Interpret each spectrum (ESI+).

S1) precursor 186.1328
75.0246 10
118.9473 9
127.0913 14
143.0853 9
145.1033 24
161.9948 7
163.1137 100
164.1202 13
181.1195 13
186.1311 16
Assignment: No annotation. Retention time: 4.2 min.

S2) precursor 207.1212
83.0580 5 C2H8N2Na+
124.0872 9 C6H10N3+ (loss of C2H6NNaO)
125.0694 7
148.0844 5 C6H11N3Na+ (loss of C2H5NO)
165.1124 67 C8H13N4+ (loss of H3NaO)
166.0887 5
166.1160 15
167.1004 7
176.0735 7
207.1219 100 precursor
Assignment: Tentative composition C8H16N4NaO+. This ion alone may not settle the call. Retention time: 8.9 min.

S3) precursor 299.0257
120.0452 22
130.9978 9 C5H7S2+
148.0511 17 C7H6N3O+
167.9001 9
184.0044 87 C5H4N4O2S+•
217.0096 9 C7H9N2O2S2+ (loss of C3H2N2O)
253.1550 10
277.1172 8
283.1771 11
299.0259 100 precursor
Assignment: Tentative composition C10H11N4O3S2+. Retention time: 3.0 min.
Ranked candidates for C10H10N4O3S2 [M+H]+: Cc1nnc(NS(=O)(=O)c2ccc(NC=O)cc2)s1 (in silico) (0.09); 4-[(5-methyl-1,3,4-thiadiazol-2-yl)sulfamoyl]benzamide, Cc1nnc(NS(=O)(=O)c2ccc(C(N)=O)cc2)s1 (0.03); something else (0.88)

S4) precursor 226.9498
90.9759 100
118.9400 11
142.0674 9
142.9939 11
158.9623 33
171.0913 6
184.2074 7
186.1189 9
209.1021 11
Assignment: Probably not a sample metabolite as such: salt cluster ion, C3H3O6Na4+. This scan alone may not settle the call. Retention time: 9.7 min.

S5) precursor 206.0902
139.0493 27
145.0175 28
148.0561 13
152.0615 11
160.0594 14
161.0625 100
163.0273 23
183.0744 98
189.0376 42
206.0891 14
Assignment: Fragments with one fitting formula: 139.0493 C6H7N2O2+. Retention time: 2.8 min.

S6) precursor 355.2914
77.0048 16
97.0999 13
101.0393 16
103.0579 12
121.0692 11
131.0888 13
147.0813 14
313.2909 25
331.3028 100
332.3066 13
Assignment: Fragments with one fitting formula: 101.0393 C8H5+. Retention time: 7.5 min.

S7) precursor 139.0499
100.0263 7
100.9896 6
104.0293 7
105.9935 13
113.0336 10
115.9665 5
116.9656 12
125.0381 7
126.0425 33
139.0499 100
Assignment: C6H7N2O2+; most likely C6H6N2O2 as [M+H]+. No structure assigned. Retention time: 2.5 min.

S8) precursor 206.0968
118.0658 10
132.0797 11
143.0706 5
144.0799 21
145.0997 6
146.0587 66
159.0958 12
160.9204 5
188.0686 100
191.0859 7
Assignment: Fragments with one fitting formula: 132.0797 C9H10N+. Retention time: 2.4 min.

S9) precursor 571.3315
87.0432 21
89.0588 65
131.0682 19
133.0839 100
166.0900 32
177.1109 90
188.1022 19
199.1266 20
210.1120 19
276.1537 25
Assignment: Fragments with one fitting formula: 89.0588 C4H9O2+, 87.0432 C4H7O2+. Retention time: 3.8 min.

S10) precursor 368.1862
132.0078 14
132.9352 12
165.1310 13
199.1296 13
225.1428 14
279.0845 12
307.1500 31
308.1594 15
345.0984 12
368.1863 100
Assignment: Tentative composition C22H26NO4+. Retention time: 4.6 min.

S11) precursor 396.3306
85.0999 7
89.0587 21 C4H9O2+
133.0844 20
177.1128 7 C8H17O4+
229.2166 11
239.1443 20
335.2808 8
379.3042 100 C20H43O6+ (loss of NH3)
380.3072 11
396.3351 5 precursor
Assignment: C20H46NO6+; most likely C20H42O6 as [M+NH4]+. No structure assigned. This scan alone may not settle the call. Retention time: 6.0 min.
Ranked candidates for C20H42O6 [M+NH4]+: 2-[2-[2-[2-(2-decoxyethoxy)ethoxy]ethoxy]ethoxy]ethanol, CCCCCCCCCCOCCOCCOCCOCCOCCO (0.45); CCCCC(C)CCCCOCCOCCOCCOCCOCCO (0.05); CCCCCC(CCC)COCCOCCOCCOCCOCCO (0.03); something else (0.47)

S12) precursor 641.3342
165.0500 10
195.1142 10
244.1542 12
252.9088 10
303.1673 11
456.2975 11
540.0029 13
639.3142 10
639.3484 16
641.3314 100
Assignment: Tentative composition C27H54NaO15+. This ion alone may not settle the call. Retention time: 3.4 min.

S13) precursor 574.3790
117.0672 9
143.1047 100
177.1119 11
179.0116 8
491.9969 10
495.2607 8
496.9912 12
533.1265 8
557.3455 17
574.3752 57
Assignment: Ion formula C26H56NO12+; adduct and structure open. This scan alone may not settle the call. Some main peaks are unassigned, so the spectrum may be mixed. Retention time: 4.5 min.

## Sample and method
Organism: Homo sapiens
Mass spectrometer: maXis impact HD
Material: stool (fecal swab)
Method: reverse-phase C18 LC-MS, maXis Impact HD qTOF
Extract: 90% ethanol-water
Title: American Gut Phase 1 - Metabolomics
Tags: human, stool, fecal, metabolome
